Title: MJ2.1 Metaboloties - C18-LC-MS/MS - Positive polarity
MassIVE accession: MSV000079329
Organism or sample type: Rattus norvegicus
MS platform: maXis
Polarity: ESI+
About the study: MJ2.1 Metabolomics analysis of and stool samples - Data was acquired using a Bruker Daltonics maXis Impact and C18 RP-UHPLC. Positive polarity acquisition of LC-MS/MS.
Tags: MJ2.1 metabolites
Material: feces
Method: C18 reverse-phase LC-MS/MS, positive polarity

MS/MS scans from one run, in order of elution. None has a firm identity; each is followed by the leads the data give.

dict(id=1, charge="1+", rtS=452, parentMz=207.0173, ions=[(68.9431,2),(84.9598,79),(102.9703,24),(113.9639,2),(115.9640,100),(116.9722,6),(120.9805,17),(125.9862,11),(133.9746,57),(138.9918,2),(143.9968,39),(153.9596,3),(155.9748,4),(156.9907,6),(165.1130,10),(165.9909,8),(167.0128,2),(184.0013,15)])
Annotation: Likely inorganic or metal-containing ion. A better scan would help confirm this. Confidence 0.78.

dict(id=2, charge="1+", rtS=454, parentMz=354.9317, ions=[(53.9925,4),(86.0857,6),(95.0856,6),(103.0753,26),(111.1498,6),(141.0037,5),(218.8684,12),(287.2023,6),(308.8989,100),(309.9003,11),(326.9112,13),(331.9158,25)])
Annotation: Likely inorganic or metal-containing ion. Confidence 0.80.

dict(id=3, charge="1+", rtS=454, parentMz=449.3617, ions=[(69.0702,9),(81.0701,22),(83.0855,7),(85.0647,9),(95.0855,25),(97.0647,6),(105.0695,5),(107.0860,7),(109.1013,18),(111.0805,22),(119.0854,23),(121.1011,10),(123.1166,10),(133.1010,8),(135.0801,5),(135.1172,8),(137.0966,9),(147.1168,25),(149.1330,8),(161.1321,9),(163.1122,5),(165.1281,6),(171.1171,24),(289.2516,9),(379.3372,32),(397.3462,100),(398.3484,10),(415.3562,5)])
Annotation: Best ion formula, uncertain: C28H49O4+. Confidence 0.74.
Peak assignments: 69.0702: C5H9+; 81.0701: C6H9+; 83.0855: C6H11+; 85.0647: C5H9O+; 95.0855: C7H11+; 97.0647: C6H9O+; 105.0695: C8H9+; 107.0860: C8H11+; 109.1013: C8H13+; 111.0805: C7H11O+; 119.0854: C9H11+; 121.1011: C9H13+; 123.1166: C9H15+; 133.1010: C10H13+; 135.0801: C9H11O+; 135.1172: C10H15+; 137.0966: C9H13O+; 147.1168: C11H15+; 149.1330: C11H17+; 161.1321: C12H17+; 163.1122: C11H15O+; 165.1281: C11H17O+; 171.1171: C13H15+; 289.2516: C20H33O+ (loss of C8H16O3)

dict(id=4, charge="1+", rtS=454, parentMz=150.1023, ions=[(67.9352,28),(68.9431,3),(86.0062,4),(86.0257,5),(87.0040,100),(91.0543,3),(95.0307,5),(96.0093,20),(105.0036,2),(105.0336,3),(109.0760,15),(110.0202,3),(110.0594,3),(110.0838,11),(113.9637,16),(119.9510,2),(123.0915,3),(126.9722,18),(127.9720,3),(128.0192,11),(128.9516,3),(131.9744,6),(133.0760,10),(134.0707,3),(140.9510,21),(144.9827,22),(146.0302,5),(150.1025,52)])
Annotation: Best ion formula, uncertain: C8H12N3+. The call may need more than this one scan. Some main peaks are unassigned, so the spectrum may be mixed.

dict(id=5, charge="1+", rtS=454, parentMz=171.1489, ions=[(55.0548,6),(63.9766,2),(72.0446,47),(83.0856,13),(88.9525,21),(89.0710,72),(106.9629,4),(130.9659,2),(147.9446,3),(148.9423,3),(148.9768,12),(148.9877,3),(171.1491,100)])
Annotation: [M+H]+ of C9H18N2O; best candidate, uncertain: 3-Cyclohexyl-1,1-dimethylurea, CN(C)C(=O)NC1CCCCC1. Confidence 0.55.
Structure candidates for C9H18N2O [M+H]+, most likely first: 3-Cyclohexyl-1,1-dimethylurea, CN(C)C(=O)NC1CCCCC1 0.55; something else 0.45
Peak assignments: 55.0548: C4H7+ (loss of C5H12N2O); 72.0446: C3H6NO+ (loss of C6H13N); 83.0856: C6H11+ (loss of C3H8N2O); 89.0710: C3H9N2O+ (loss of C6H10); 171.1491: C9H19N2O+ precursor

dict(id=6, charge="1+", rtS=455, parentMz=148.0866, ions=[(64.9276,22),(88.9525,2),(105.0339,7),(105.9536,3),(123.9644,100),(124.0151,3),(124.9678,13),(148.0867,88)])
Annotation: Best ion formula, uncertain: C8H10N3+. Another ion of the same compound would help confirm this. Some main peaks are unassigned, so the spectrum may be mixed.

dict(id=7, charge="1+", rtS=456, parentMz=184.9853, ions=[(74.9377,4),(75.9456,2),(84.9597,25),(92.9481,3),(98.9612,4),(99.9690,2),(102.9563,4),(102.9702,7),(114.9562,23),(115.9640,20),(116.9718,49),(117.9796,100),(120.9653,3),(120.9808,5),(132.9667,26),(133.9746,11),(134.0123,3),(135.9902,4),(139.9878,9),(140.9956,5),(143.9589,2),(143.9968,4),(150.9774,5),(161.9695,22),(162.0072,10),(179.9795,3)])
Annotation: Likely inorganic or metal-containing ion. Confidence 0.80.

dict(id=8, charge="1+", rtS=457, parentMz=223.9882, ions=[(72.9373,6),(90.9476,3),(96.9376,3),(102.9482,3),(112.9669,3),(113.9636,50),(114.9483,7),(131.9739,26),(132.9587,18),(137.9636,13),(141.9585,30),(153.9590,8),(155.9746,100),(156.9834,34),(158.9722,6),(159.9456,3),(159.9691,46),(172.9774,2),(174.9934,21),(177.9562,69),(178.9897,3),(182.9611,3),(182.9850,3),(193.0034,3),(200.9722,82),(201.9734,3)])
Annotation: Likely inorganic or metal-containing ion. Confidence 0.80.

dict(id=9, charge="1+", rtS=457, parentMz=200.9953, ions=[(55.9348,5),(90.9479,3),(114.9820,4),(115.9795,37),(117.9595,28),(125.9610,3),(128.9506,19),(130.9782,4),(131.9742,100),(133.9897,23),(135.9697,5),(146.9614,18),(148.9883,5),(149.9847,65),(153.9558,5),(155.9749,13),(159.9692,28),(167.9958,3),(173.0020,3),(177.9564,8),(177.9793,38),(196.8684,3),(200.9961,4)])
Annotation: Likely inorganic or metal-containing ion. Confidence 0.80.

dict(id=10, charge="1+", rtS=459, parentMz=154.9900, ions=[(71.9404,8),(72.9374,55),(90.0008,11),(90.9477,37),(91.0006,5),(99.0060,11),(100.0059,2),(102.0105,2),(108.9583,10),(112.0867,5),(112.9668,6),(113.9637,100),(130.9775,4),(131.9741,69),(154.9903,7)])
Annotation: Likely inorganic or metal-containing ion. Confidence 0.80.

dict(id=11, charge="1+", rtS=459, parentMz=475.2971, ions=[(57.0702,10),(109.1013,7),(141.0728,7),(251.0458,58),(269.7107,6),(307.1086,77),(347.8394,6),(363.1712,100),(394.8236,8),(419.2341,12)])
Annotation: [M+H]+ of C28H43O4P; best candidate, uncertain: bis(2,4-ditert-butylphenyl) hydrogen phosphate, CC(C)(C)c1ccc(OP(=O)(O)Oc2ccc(C(C)(C)C)cc2C(C)(C)C)c(C(C)(C)C)c1. Likely class: Organic phosphoric acids and derivatives. Confidence 0.58.
Structure candidates for C28H43O4P [M+H]+, most likely first: bis(2,4-ditert-butylphenyl) hydrogen phosphate, CC(C)(C)c1ccc(OP(=O)(O)Oc2ccc(C(C)(C)C)cc2C(C)(C)C)c(C(C)(C)C)c1 0.58; something else 0.42
Peak assignments: 57.0702: C4H9+; 109.1013: C8H13+; 251.0458: C12H12O4P+; 307.1086: C16H20O4P+ (loss of C12H24); 363.1712: C20H28O4P+ (loss of C8H16); 419.2341: C24H36O4P+ (loss of C4H8)

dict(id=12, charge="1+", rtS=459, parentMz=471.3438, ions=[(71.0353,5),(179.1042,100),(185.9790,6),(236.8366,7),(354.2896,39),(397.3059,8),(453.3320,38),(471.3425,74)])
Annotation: Best ion formula, uncertain: C28H48NaO4+. Another ion of the same compound would help confirm this. Confidence 0.71.
Peak assignments: 179.1042: C9H16NaO2+; 354.2896: C23H39NaO+•; 397.3059: C25H42NaO2+ (loss of C3H6O2); 453.3320: C28H46NaO3+ (loss of H2O); 471.3425: C28H48NaO4+ precursor

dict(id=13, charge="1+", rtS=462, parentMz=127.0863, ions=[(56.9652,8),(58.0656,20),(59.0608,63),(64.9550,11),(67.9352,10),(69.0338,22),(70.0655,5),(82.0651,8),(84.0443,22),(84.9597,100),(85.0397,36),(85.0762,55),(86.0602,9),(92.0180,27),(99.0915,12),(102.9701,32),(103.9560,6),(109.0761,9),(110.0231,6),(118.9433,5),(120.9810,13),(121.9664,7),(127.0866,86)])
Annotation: Likely formula C6H10N2O ([M+H]+, ion C6H11N2O+). Confidence 0.86.
Structure candidates for C6H10N2O [M+H]+, most likely first: 2,4-dimethyl-4,5-dihydro-1H-pyrimidin-6-one, CC1=NC(C)CC(=O)N1 0.40; 1,4-dimethyl-4,5-dihydropyrimidin-6-one, CC1CC(=O)N(C)C=N1 0.05; something else 0.55
Peak assignments: 58.0656: C3H8N+ (loss of C3H3NO); 59.0608: C2H7N2+ (loss of C4H4O); 69.0338: C4H5O+ (loss of C2H6N2); 70.0655: C4H8N+ (loss of C2H3NO); 82.0651: C5H8N+ (loss of CH3NO); 84.0443: C4H6NO+ (loss of C2H5N); 85.0397: C3H5N2O+ (loss of C3H6); 85.0762: C4H9N2+ (loss of C2H2O); 86.0602: C4H8NO+ (loss of C2H3N); 99.0915: C5H11N2+ (loss of CO); 109.0761: C6H9N2+ (loss of H2O); 127.0866: C6H11N2O+ precursor

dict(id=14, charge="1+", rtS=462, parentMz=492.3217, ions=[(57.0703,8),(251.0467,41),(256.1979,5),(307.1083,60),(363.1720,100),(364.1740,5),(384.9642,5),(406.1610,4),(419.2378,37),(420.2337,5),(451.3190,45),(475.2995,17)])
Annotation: Best ion formula, uncertain: C28H47NO4P+. Confidence 0.81.
Peak assignments: 57.0703: C4H9+; 251.0467: C12H12O4P+; 307.1083: C16H20O4P+ (loss of C12H27N); 363.1720: C20H28O4P+ (loss of C8H19N); 451.3190: C26H46NO3P+•

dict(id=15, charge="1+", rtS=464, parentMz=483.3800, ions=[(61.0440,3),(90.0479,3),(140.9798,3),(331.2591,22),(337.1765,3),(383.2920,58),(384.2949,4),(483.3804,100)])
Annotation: Best ion formula, uncertain: C30H52NaO3+. A better scan would help confirm this. Confidence 0.80.
Structure candidates for C30H52O3 [M+Na]+, most likely first: Protopanaxadiol, CC(C)=CCCC(C)(O)C1CCC2(C)C1C(O)CC1C3(C)CCC(O)C(C)(C)C3CCC12C 0.34; Panaxadiol, CC1(C)CCCC(C)(C2CCC3(C)C2C(O)CC2C4(C)CCC(O)C(C)(C)C4CCC23C)O1 0.03; something else 0.63
Peak assignments: 331.2591: C20H36NaO2+ (loss of C10H16O); 383.2920: C24H40NaO2+ (loss of C6H12O); 483.3804: C30H52NaO3+ precursor

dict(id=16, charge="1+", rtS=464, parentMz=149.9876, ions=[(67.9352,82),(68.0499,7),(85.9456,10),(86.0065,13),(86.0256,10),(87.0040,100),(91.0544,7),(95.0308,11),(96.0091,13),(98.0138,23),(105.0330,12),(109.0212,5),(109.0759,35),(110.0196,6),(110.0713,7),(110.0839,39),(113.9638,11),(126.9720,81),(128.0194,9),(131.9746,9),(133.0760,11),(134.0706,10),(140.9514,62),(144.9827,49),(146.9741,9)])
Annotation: No annotation.

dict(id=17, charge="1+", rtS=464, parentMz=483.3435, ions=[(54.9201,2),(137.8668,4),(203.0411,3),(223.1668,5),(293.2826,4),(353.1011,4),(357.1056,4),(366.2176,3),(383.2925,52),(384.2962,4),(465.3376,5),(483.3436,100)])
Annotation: Best ion formula, uncertain: C29H48NaO4+. A better scan would help confirm this. Confidence 0.89.
Peak assignments: 223.1668: C12H24NaO2+; 483.3436: C29H48NaO4+ precursor

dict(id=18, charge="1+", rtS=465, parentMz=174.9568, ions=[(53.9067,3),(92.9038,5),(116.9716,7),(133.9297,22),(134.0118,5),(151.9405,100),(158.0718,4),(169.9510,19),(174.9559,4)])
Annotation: Likely inorganic or metal-containing ion. Confidence 0.80.

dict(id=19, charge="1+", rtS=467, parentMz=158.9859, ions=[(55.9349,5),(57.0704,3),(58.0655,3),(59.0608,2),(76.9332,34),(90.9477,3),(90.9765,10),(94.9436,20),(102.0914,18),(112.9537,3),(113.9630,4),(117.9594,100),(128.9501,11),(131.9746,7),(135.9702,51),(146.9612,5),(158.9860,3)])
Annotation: Likely inorganic or metal-containing ion. Confidence 0.80.
